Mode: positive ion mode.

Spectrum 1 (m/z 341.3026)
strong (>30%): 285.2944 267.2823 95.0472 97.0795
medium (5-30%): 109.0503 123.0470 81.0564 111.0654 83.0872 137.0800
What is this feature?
Tentative composition C21H41O3+. This scan alone may not settle the call. Some main peaks are unassigned, so the spectrum may be mixed. Eluted at 30.7 min.

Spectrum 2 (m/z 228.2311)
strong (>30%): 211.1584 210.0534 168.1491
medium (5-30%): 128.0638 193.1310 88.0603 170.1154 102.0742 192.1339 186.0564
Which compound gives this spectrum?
Tentative composition C14H30NO+. This scan alone may not settle the call. Some main peaks are unassigned, so the spectrum may be mixed. Eluted at 30.3 min.

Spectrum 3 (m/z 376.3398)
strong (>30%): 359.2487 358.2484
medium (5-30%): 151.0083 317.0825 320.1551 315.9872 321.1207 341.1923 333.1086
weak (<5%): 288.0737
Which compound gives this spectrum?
Tentative composition C21H46NO4+. This scan alone may not settle the call. Some main peaks are unassigned, so the spectrum may be mixed. Eluted at 30.7 min.

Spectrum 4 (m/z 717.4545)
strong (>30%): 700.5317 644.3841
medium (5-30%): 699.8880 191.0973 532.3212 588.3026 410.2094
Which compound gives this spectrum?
Tentative composition C42H61N4O6+. This scan alone may not settle the call. Some main peaks are unassigned, so the spectrum may be mixed. Eluted at 30.4 min.

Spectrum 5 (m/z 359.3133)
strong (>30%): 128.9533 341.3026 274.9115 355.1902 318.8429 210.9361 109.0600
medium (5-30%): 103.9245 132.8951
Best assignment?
Tentative composition C21H43O4+. Eluted at 30.7 min.

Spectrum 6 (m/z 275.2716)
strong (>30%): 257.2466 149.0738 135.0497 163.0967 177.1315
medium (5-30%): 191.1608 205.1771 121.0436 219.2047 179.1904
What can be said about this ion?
Ion formula C20H35+; adduct and structure open. This scan alone may not settle the call. Some main peaks are unassigned, so the spectrum may be mixed. Eluted at 30.5 min.

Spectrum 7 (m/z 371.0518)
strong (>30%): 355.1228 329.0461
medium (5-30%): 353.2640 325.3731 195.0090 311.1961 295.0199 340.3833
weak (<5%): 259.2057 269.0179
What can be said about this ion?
Reads as metal adduct ion. This scan alone may not settle the call. Eluted at 30.6 min.

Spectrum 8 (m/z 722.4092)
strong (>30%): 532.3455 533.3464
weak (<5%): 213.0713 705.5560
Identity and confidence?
[M+Na]+ of C42H57N3O6; best candidate, uncertain: Antioxidant TH-1790, Cc1cc(C(C)(C)C)c(O)c(C)c1Cn1c(=O)n(Cc2c(C)cc(C(C)(C)C)c(O)c2C)c(=O)n(Cc2c(C)cc(C(C)(C)C)c(O)c2C)c1=O. Class: Benzene and substituted derivatives. This scan alone may not settle the call. Eluted at 30.4 min.
Ranked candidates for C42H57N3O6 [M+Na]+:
  0.53 Antioxidant TH-1790, Cc1cc(C(C)(C)C)c(O)c(C)c1Cn1c(=O)n(Cc2c(C)cc(C(C)(C)C)c(O)c2C)c(=O)n(Cc2c(C)cc(C(C)(C)C)c(O)c2C)c1=O
  0.03 CCc1cc(Cn2c(=O)n(Cc3cc(CC)c(O)c(C(C)(C)C)c3)c(=O)n(Cc3cc(CC)c(O)c(C(C)(C)C)c3)c2=O)cc(C(C)(C)C)c1O
  0.03 CC(C)c1cc(Cn2c(=O)n(Cc3cc(C(C)C)c(O)c(C(C)C)c3)c(=O)n(Cc3cc(C(C)C)c(O)c(C(C)C)c3)c2=O)cc(C(C)C)c1O
  0.41 something else

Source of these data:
Species: Homo sapiens
MS platform: LTQ Orbitrap Velos
Preparation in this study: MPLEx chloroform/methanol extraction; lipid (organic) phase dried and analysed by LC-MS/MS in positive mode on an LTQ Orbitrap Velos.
Time: 3 hours
Material: Calu-3 2B4 cells
Treatment: MERS-CoV delta16 mutant infection
Method: lipidomics, positive mode
Title: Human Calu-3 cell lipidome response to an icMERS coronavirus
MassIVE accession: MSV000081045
